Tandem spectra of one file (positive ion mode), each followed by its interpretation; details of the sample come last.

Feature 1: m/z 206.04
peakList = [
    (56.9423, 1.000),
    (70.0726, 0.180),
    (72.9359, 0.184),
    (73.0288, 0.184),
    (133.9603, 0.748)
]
Likely inorganic or metal-containing ion. This scan alone may not settle the call. Observed at 2.0 min.

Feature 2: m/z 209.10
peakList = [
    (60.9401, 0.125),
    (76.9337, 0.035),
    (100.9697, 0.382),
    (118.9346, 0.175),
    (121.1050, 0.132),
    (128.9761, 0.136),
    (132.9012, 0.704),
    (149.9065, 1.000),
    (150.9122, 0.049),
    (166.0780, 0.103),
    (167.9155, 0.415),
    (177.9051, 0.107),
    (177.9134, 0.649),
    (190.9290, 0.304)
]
Likely inorganic or metal-containing ion. Observed at 2.0 min.

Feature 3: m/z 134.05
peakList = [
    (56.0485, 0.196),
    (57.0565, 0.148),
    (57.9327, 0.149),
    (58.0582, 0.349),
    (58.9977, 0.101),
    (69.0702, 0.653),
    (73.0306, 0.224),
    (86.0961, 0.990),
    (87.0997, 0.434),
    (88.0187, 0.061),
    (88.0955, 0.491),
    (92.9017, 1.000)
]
Likely inorganic or metal-containing ion. This scan alone may not settle the call. Observed at 2.0 min.

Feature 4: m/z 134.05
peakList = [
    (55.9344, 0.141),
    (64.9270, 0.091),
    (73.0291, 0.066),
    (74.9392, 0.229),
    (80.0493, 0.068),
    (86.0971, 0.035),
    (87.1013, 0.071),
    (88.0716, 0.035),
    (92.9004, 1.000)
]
Likely inorganic or metal-containing ion. Observed at 2.0 min.

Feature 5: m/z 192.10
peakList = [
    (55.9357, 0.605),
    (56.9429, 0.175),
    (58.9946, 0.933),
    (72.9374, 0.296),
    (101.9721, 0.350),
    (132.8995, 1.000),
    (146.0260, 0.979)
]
Likely inorganic or metal-containing ion. This scan alone may not settle the call. Observed at 2.0 min.

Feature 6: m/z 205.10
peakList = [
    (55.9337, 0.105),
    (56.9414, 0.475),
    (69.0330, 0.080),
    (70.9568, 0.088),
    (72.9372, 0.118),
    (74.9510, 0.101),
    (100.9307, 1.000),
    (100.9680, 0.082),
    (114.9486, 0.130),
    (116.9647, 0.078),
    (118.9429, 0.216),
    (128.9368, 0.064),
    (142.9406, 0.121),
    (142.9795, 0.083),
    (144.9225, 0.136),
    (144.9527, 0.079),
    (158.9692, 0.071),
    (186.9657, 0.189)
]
Likely inorganic or metal-containing ion. Observed at 2.0 min.

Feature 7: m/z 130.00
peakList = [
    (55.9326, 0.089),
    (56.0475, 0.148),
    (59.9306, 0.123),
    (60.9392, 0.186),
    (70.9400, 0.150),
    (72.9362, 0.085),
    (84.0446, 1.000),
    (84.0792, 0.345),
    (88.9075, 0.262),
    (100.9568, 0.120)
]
Likely inorganic or metal-containing ion. This scan alone may not settle the call. Observed at 2.0 min.

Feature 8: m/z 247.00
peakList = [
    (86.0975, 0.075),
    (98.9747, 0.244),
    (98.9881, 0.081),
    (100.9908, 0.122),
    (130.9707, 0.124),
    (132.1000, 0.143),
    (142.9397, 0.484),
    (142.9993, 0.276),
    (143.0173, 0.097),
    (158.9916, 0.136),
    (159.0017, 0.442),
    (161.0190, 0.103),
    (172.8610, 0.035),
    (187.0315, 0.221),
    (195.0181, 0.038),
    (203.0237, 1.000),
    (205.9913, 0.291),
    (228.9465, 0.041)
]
Likely inorganic or metal-containing ion. This scan alone may not settle the call. Observed at 2.0 min.

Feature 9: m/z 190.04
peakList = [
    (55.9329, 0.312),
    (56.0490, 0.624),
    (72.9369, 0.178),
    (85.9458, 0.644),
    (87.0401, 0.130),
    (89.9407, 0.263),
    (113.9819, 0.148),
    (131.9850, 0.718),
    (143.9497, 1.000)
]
Likely inorganic or metal-containing ion. This scan alone may not settle the call. Observed at 2.0 min.

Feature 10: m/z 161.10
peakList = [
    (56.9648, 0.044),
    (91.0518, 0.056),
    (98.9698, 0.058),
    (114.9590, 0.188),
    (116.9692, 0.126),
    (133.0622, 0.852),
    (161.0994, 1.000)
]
Likely inorganic or metal-containing ion. This scan alone may not settle the call. Observed at 2.0 min.

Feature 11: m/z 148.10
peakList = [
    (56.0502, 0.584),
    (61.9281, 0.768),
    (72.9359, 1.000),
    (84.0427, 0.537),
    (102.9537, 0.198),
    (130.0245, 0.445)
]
Likely inorganic or metal-containing ion. This scan alone may not settle the call. The spectrum may be mixed. Observed at 2.0 min.

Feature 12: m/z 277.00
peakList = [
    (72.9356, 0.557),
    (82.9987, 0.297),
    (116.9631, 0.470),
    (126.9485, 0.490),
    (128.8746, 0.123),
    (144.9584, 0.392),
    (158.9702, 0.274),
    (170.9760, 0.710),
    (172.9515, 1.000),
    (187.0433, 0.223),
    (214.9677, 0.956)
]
Likely inorganic or metal-containing ion. This scan alone may not settle the call. Observed at 2.0 min.

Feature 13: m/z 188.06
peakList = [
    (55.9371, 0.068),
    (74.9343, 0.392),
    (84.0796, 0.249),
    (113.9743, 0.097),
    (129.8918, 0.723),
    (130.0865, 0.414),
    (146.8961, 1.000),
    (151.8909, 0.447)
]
Likely inorganic or metal-containing ion. This scan alone may not settle the call. Observed at 2.0 min.

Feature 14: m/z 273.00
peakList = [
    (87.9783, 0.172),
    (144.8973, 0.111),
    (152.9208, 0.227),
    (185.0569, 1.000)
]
Likely inorganic or metal-containing ion. This scan alone may not settle the call. Observed at 2.0 min.

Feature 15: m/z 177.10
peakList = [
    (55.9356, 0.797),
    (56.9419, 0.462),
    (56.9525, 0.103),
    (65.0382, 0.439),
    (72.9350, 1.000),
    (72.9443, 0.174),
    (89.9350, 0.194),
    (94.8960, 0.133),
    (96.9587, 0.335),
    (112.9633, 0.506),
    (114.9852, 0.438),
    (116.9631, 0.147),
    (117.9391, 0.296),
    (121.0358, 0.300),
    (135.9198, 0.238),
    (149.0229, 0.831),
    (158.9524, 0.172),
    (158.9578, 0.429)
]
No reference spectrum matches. No confident formula. Low-mass fragments fit 65.0382 C5H5+. Observed at 2.0 min.

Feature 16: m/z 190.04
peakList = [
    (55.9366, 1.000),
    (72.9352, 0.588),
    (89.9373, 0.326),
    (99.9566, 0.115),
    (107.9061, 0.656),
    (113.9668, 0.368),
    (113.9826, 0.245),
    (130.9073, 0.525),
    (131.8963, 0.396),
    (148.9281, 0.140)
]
Likely inorganic or metal-containing ion. Observed at 2.0 min.

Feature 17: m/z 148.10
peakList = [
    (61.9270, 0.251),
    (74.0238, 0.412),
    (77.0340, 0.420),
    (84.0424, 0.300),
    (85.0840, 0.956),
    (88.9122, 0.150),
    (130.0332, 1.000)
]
Likely inorganic or metal-containing ion. This scan alone may not settle the call. Observed at 2.0 min.

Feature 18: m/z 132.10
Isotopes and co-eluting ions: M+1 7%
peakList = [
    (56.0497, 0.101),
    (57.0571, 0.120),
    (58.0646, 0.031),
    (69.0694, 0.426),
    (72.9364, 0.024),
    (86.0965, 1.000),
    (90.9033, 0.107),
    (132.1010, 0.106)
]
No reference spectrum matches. No confident formula. Low-mass fragments fit 56.0497 C3H6N+. Observed at 2.0 min.

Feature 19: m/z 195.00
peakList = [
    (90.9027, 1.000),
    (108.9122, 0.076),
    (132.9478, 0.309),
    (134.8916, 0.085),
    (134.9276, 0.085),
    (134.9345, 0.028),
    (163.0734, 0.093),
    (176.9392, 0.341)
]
Likely inorganic or metal-containing ion. The spectrum may be mixed. Observed at 2.0 min.

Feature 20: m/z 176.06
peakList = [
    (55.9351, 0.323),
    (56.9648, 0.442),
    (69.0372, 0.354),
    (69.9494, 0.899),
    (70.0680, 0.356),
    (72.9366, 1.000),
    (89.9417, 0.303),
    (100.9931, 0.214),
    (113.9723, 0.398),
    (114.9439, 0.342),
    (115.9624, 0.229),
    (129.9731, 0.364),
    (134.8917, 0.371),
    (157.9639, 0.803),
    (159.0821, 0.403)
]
Likely inorganic or metal-containing ion. This scan alone may not settle the call. Observed at 2.0 min.

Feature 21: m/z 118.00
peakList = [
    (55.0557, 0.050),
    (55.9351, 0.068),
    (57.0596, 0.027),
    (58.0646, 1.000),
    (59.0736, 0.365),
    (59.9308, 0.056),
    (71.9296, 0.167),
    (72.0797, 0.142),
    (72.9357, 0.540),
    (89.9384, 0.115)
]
Likely inorganic or metal-containing ion. Observed at 2.0 min.

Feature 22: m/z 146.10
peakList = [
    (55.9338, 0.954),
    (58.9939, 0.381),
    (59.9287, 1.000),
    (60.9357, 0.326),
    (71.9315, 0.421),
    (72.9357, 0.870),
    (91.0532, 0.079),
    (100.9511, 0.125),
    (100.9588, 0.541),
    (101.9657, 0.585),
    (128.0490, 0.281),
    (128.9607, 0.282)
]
Likely inorganic or metal-containing ion. Observed at 2.0 min.

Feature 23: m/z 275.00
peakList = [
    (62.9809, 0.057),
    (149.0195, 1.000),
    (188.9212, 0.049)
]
Likely inorganic or metal-containing ion. This scan alone may not settle the call. Observed at 2.0 min.

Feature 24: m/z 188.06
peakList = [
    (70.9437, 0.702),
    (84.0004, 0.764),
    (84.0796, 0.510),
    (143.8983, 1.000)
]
Likely inorganic or metal-containing ion. This scan alone may not settle the call. Observed at 2.0 min.

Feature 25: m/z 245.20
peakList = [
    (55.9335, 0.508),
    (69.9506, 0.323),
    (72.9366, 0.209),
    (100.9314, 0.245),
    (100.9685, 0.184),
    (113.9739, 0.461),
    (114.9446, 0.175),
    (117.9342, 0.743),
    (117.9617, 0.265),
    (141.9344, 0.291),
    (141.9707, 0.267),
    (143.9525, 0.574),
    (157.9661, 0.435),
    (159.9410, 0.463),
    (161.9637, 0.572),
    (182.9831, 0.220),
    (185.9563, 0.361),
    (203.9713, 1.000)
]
Likely inorganic or metal-containing ion. Observed at 2.0 min.

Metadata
Sample origin: Mus musculus
Instrument: ABI Sciex 5600 TripleTOF
Preparation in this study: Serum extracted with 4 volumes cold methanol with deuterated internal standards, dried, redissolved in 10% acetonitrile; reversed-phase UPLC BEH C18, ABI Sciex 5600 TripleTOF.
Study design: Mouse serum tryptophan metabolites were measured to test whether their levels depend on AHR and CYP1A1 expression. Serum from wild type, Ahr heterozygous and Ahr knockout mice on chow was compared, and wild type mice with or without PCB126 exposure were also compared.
Sample: genotype: wild type; material: serum; treatment: none (chow diet); chromatography: Reversed phase; ACQUITY UPLC BEH C18 (100 x 2.1mm,1.7um)
Dataset: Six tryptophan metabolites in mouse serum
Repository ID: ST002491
